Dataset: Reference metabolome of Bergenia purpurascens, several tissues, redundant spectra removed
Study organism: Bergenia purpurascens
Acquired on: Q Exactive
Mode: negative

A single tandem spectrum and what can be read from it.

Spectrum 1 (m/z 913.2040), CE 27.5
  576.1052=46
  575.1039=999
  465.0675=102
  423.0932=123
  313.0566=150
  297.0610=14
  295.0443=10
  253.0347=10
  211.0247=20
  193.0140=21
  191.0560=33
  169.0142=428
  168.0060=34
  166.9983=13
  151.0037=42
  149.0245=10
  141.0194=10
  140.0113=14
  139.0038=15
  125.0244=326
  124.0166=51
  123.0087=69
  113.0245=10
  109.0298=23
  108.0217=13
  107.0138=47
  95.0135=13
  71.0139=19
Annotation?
Tentative composition C42H41O23-.
Annotated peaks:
125.0244 = C6H5O3-
169.0142 = C7H5O5-
313.0566 = C13H13O9-
423.0932 = C19H19O11-
465.0675 = C20H17O13-
575.1039 = C26H23O15-
